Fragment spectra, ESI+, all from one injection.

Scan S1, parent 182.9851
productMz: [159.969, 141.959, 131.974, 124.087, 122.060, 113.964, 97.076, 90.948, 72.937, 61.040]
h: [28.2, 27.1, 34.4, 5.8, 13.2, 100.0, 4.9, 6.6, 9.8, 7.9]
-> Reads as inorganic or metal-containing ion. Observed at 0.1 min.

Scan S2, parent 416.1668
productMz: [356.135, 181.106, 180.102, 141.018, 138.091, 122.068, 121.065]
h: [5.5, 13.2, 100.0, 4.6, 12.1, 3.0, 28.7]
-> Ranked ion formulas (unconfirmed): C17H26N3O9+ (score 0.54, explains 97%). Under C17H26N3O9+: fragments: 356.135 C16H22NO8+, 180.102 C10H14NO2+, 141.018 C6H5O4+, 138.091 C8H12NO+, 121.065 C8H9O+. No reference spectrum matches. Observed at 0.6 min.

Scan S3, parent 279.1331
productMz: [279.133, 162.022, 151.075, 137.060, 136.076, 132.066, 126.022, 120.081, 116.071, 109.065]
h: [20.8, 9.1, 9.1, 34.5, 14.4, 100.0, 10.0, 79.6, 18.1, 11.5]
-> [M+H]+ of C14H18N2O4; a weak lead is NC(Cc1ccccc1)C(=O)N1CC(O)CC1C(=O)O or something close to it. Class: Carboxylic acids and derivatives. Observed at 0.7 min.
Assigned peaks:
- 109.065: C7H9O+
- 116.071: C5H10NO2+
- 120.081: C8H10N+
- 132.066: C5H10NO3+
- 136.076: C8H10NO+
- 137.060: C8H9O2+
- 151.075: C9H11O2+
- 279.133: C14H19N2O4+ precursor
Candidates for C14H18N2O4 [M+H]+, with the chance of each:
- NC(Cc1ccccc1)C(=O)N1CC(O)CC1C(=O)O: 68%
- NC(Cc1ccccc1)C(=O)OC1CNC(C(=O)O)C1: 3%
- not listed: 29%

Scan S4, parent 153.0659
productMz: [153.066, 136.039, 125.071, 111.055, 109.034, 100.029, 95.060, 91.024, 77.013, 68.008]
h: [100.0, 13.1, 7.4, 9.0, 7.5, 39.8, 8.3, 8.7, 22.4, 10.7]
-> Likely formula C7H8N2O2 ([M+H]+, ion C7H9N2O2+). Observed at 0.7 min.

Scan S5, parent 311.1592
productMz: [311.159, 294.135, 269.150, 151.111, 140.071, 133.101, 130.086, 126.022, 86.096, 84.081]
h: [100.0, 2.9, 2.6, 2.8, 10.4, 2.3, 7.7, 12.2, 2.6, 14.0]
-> Likely formula C15H22N2O5 ([M+H]+, ion C15H23N2O5+). Class: Carboxylic acids and derivatives. Observed at 0.8 min.
Assigned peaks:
- 84.081: C5H10N+
- 86.096: C5H12N+
- 130.086: C6H12NO2+
- 133.101: C10H13+
- 140.071: C7H10NO2+
- 151.111: C10H15O+
- 269.150: C13H21N2O4+ (C2H2O lost)
- 311.159: C15H23N2O5+ precursor

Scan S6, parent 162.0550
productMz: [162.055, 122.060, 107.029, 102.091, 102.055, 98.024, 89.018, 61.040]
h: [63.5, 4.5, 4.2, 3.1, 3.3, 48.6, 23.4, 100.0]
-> Best ion formula, uncertain: C9H8NO2+. This ion alone may not settle the call. Much of the strong signal is not assigned to this ion. Observed at 0.8 min.

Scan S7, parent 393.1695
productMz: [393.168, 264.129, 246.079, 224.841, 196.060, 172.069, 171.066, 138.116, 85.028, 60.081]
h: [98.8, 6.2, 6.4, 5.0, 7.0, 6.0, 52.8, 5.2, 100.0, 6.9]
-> Likely formula C16H28N2O7S ([M+H]+, ion C16H29N2O7S+). Class: Carboxylic acids and derivatives. Observed at 0.8 min.
Assigned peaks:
- 60.081: C3H10N+
- 85.028: C4H5O2+
- 171.066: C8H11O4+
- 196.060: C9H10NO4+
- 246.079: C10H16NO4S+
- 393.168: C16H29N2O7S+ precursor
Candidates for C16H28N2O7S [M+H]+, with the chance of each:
- CC(=O)NC(CSC(C)CC(=O)OC(CC(=O)[O-])C[N+](C)(C)C)C(=O)O (in silico): 15%
- CC(=O)NC(CSCC(C)C(=O)OC(CC(=O)[O-])C[N+](C)(C)C)C(=O)O (in silico): 4%
- not listed: 81%

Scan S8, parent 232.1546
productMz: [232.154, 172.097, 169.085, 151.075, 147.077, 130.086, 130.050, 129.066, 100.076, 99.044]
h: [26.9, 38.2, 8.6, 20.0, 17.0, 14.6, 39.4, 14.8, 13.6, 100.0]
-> Best ion formula, uncertain: C11H22NO4+. Observed at 0.8 min.
Assigned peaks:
- 99.044: C5H7O2+
- 100.076: C5H10NO+
- 130.050: C5H8NO3+
- 130.086: C6H12NO2+
- 151.075: C9H11O2+ (C2H11NO2 lost)
- 169.085: C9H13O3+ (C2H9NO lost)
- 172.097: C8H14NO3+ (C3H8O lost)
- 232.154: C11H22NO4+ precursor

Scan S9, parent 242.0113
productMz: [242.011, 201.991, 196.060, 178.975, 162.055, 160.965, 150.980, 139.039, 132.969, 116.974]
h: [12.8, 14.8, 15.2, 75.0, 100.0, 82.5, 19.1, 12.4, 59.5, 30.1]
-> Precursor loses SO3 to 162.055. Small ions: 139.039 C7H7O3+. No confident formula. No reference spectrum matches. Observed at 0.8 min.

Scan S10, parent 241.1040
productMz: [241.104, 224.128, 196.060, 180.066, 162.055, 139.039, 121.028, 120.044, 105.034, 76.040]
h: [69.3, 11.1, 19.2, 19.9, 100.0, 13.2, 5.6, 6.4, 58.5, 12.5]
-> Composition C10H18NaO5+; not identified further. This ion alone may not settle the call. Much of the strong signal is not assigned to this ion. Observed at 0.8 min.

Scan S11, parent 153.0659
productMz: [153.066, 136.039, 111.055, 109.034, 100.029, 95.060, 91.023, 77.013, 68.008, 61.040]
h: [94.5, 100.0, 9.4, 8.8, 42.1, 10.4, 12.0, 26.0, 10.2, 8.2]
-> Likely formula C7H8N2O2 ([M+H]+, ion C7H9N2O2+). Observed at 0.9 min.
Assigned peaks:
- 77.013: C4HN2+ (C3H8O2 lost)
- 95.060: C5H7N2+ (C2H2O2 lost)
- 111.055: C5H7N2O+ (C2H2O lost)
- 136.039: C7H6NO2+ (NH3 lost)
- 153.066: C7H9N2O2+ precursor

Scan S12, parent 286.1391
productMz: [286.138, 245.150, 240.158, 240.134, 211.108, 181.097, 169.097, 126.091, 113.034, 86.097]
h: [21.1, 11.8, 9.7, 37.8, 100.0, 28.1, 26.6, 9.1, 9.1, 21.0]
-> Likely formula C12H19N3O5 ([M+H]+, ion C12H20N3O5+). Observed at 1.0 min.
Assigned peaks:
- 86.097: C5H12N+
- 113.034: C4H5N2O2+
- 126.091: C7H12NO+
- 169.097: C8H13N2O2+
- 181.097: C9H13N2O2+
- 211.108: C10H15N2O3+ (C2H5NO2 lost)
- 240.134: C11H18N3O3+ (CH2O2 lost)
- 286.138: C12H20N3O5+ precursor

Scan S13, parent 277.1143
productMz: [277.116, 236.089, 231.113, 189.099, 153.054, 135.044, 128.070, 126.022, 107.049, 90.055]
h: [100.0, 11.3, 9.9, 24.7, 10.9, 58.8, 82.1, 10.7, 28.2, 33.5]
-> Best ion formula, uncertain: C12H18N2NaO4+. This ion alone may not settle the call. Observed at 1.0 min.
Assigned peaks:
- 90.055: C3H8NO2+
- 107.049: C7H7O+
- 128.070: C6H10NO2+
- 135.044: C8H7O2+
- 153.054: C8H9O3+
- 189.099: C9H14N2NaO+ (C3H4O3 lost)
- 236.089: C10H15NNaO4+ (C2H3N lost)
- 277.116: C12H18N2NaO4+ precursor

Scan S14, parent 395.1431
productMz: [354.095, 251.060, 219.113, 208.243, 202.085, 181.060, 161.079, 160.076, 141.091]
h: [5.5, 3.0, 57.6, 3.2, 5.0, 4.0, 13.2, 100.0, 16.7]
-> Likely formula C18H22N2O8 ([M+H]+, ion C18H23N2O8+). Class: Organooxygen compounds. Observed at 1.0 min.
Assigned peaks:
- 141.091: C8H13O2+
- 160.076: C10H10NO+
- 219.113: C12H15N2O2+
Candidates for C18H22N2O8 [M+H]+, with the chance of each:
- CC(=O)NCCc1c[nH]c2ccc(OC3OC(C(=O)O)C(O)C(O)C3O)cc12: 50%
- not listed: 50%

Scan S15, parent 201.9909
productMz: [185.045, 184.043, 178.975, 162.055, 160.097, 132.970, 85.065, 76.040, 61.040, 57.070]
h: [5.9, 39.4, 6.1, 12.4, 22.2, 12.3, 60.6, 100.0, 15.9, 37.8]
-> Reads as inorganic or metal-containing ion. A better scan would help confirm this. Observed at 1.0 min.

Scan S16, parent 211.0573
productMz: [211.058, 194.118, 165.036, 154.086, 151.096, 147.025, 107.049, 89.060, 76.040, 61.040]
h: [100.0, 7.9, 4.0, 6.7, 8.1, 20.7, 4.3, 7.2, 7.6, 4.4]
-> Best ion formula, uncertain: C8H12NaO5+. This ion alone may not settle the call. Observed at 1.0 min.

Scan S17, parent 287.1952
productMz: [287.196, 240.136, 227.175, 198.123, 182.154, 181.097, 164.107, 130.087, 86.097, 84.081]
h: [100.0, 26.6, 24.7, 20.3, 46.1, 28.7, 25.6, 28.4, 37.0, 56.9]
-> Best ion formula, uncertain: C14H27N2O4+. Observed at 1.0 min.
Assigned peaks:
- 84.081: C5H10N+
- 86.097: C5H12N+
- 130.087: C6H12NO2+
- 182.154: C11H20NO+
- 227.175: C12H23N2O2+ (C2H4O2 lost)
- 240.136: C13H20O4+•
- 287.196: C14H27N2O4+ precursor

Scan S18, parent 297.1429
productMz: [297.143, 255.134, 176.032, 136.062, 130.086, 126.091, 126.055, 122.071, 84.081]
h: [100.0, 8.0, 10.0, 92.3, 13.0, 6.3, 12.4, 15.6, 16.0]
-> Best ion formula, uncertain: C14H21N2O5+. A better scan would help confirm this. Observed at 1.1 min.

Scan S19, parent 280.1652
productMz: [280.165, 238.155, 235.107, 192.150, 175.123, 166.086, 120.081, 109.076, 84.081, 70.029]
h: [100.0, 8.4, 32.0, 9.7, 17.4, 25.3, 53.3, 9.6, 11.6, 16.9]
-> Best ion formula, uncertain: C14H22N3O3+. A better scan would help confirm this. Observed at 1.1 min.
Assigned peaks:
- 70.029: C3H4NO+
- 84.081: C5H10N+
- 109.076: C6H9N2+
- 120.081: C8H10N+
- 166.086: C9H12NO2+
- 175.123: C11H15N2+
- 192.150: C11H18N3+ (C3H4O3 lost)
- 235.107: C12H15N2O3+ (C2H7N lost)
- 238.155: C12H20N3O2+ (C2H2O lost)
- 280.165: C14H22N3O3+ precursor

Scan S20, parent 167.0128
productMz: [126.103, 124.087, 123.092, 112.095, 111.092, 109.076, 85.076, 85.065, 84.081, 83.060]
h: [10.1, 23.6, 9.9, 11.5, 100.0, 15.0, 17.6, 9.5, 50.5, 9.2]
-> No confident formula. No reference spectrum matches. Observed at 1.1 min.

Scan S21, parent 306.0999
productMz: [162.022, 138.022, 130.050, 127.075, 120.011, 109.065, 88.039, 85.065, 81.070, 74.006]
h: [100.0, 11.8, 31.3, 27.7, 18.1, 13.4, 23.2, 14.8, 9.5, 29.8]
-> Best ion formula, uncertain: C12H20NO6S+. Observed at 1.1 min.
Assigned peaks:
- 74.006: C2H4NS+
- 81.070: C6H9+
- 85.065: C5H9O+
- 88.039: C3H6NO2+
- 109.065: C7H9O+
- 120.011: C3H6NO2S+
- 127.075: C7H11O2+
- 130.050: C5H8NO3+
- 138.022: C3H8NO3S+
- 162.022: C5H8NO3S+

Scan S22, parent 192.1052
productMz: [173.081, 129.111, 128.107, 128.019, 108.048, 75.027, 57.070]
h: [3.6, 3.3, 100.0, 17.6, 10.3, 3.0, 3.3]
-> Likely formula C8H17NO2S ([M+H]+, ion C8H18NO2S+). Observed at 1.1 min.
Assigned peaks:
- 108.048: C3H10NOS+ (C5H8O lost)
- 128.107: C7H14NO+ (CH4OS lost)

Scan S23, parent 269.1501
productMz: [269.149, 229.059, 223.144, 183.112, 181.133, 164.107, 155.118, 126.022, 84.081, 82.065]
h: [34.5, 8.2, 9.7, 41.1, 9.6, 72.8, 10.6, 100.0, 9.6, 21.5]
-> Best ion formula, uncertain: C13H21N2O4+. Observed at 1.1 min.
Assigned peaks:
- 82.065: C5H8N+
- 84.081: C5H10N+
- 155.118: C8H15N2O+
- 164.107: C10H14NO+
- 181.133: C10H17N2O+ (C3H4O3 lost)
- 183.112: C9H15N2O2+ (C4H6O2 lost)
- 223.144: C12H19N2O2+ (CH2O2 lost)
- 269.149: C13H21N2O4+ precursor

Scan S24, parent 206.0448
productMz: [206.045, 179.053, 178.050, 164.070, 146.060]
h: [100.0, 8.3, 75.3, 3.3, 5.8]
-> Likely xanthurenic acid, O=C(O)c1cc(O)c2cccc(O)c2n1 (C10H7NO4, [M+H]+). Class: Quinolines and derivatives. Observed at 1.1 min.
Assigned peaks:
- 178.050: C9H8NO3+ (CO lost)
- 206.045: C10H8NO4+ precursor
Candidates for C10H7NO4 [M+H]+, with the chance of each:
- xanthurenic acid, O=C(O)c1cc(O)c2cccc(O)c2n1: 72%
- not listed: 28%

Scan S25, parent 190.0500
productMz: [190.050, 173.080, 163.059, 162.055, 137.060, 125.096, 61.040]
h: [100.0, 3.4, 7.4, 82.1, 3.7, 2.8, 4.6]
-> Likely Kynurenic acid, O=C(O)c1cc(=O)c2ccccc2[nH]1 (C10H7NO3, [M+H]+). A better scan would help confirm this. Observed at 1.1 min.
Assigned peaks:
- 162.055: C9H8NO2+ (CO lost)
- 190.050: C10H8NO3+ precursor
Candidates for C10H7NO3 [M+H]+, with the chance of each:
- Kynurenic acid, O=C(O)c1cc(=O)c2ccccc2[nH]1: 72%
- not listed: 28%

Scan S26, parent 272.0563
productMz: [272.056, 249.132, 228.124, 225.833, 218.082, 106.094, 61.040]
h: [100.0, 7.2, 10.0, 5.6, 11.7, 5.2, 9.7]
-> Composition C9H15NNaO5S+; not identified further. This ion alone may not settle the call. Observed at 1.2 min.

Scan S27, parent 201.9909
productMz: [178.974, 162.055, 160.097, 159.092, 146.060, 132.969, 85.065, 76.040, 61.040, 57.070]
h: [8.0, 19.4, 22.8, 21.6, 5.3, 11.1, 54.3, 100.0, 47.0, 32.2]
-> No confident formula. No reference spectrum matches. Observed at 1.2 min.

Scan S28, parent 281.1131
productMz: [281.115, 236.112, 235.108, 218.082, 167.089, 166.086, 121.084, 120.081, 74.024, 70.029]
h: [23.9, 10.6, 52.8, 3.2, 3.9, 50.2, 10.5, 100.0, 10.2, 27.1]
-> [M+H]+ of C13H16N2O5; best candidate, uncertain: beta-aspartyl-phenylalanine, NC(CC(=O)NC(Cc1ccccc1)C(=O)O)C(=O)O. Observed at 1.2 min.
Assigned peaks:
- 70.029: C3H4NO+
- 74.024: C2H4NO2+
- 120.081: C8H10N+
- 166.086: C9H12NO2+
- 235.108: C12H15N2O3+ (CH2O2 lost)
- 281.115: C13H17N2O5+ precursor
Candidates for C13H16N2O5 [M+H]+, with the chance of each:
- beta-aspartyl-phenylalanine, NC(CC(=O)NC(Cc1ccccc1)C(=O)O)C(=O)O: 62%
- Asp-Phe, NC(CC(=O)O)C(=O)NC(Cc1ccccc1)C(=O)O: 5%
- not listed: 33%

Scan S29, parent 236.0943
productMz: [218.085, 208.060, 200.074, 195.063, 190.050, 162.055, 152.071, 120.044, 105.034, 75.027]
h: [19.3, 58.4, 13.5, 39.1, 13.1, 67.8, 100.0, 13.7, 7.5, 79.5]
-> Best ion formula, uncertain: C9H18NO4S+. This spectrum alone may not be enough to confirm it. Observed at 1.2 min.
Assigned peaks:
- 75.027: C3H7S+
- 105.034: C7H5O+
- 120.044: C7H6NO+
- 152.071: C8H10NO2+ (CH8O2S lost)
- 200.074: C9H14NO2S+ (2 H2O lost)
- 218.085: C9H16NO3S+ (H2O lost)

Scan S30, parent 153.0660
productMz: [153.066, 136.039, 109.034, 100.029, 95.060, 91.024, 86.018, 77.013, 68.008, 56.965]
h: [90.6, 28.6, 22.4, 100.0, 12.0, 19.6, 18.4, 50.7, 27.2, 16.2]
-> Likely formula C7H8N2O2 ([M+H]+, ion C7H9N2O2+). Much of the strong signal is not assigned to this ion. Observed at 1.2 min.

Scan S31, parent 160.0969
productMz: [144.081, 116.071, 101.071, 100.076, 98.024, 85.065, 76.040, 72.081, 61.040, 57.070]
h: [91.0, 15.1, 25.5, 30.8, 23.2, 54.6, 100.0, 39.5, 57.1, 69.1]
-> Likely formula C7H13NO3 ([M+H]+, ion C7H14NO3+). Class: Carboxylic acids and derivatives. A better scan would help confirm this. Observed at 1.2 min.
Assigned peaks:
- 57.070: C4H9+
- 72.081: C4H10N+ (C3H4O3 lost)
- 76.040: C2H6NO2+ (C5H8O lost)
- 85.065: C5H9O+ (C2H5NO2 lost)
- 98.024: C4H4NO2+ (C3H10O lost)
- 100.076: C5H10NO+ (C2H4O2 lost)
- 116.071: C5H10NO2+ (C2H4O lost)

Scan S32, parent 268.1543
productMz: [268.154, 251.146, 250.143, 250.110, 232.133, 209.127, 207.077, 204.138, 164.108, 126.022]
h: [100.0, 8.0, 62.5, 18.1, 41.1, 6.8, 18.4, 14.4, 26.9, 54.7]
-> Best ion formula, uncertain: C14H22NO4+. Observed at 1.3 min.

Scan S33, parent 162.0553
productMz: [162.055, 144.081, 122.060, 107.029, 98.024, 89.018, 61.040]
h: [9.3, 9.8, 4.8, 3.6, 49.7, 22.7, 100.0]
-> Composition C9H8NO2+; not identified further. This ion alone may not settle the call. Much of the strong signal is not assigned to this ion. Observed at 1.3 min.

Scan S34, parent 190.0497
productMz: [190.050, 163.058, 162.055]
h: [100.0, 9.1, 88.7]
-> Likely formula C10H7NO3 ([M+H]+, ion C10H8NO3+). Observed at 1.3 min.
Assigned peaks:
- 162.055: C9H8NO2+ (CO lost)
- 190.050: C10H8NO3+ precursor
Candidates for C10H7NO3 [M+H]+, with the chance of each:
- Kynurenic acid, O=C(O)c1cc(=O)c2ccccc2[nH]1: 18%
- 1-oxo-1,2-dihydroisoquinoline-3-carboxylic acid, O=C(O)c1cc2ccccc2c(O)n1: 9%
- 8-hydroxy-2-quinolinecarboxylic acid, O=C(O)c1ccc2cccc(O)c2n1: 4%
- not listed: 69%

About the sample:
Species: Rattus norvegicus
Instrument: Q Exactive
Preparation in this study: Thermo Q Exactive, C18 reversed-phase UHPLC, positive polarity LC-MS/MS, 5 uL injection.
Material: urine
Method: C18 RP-UHPLC, Q Exactive, positive mode
Tags: Urine, Plasma, metabolomics
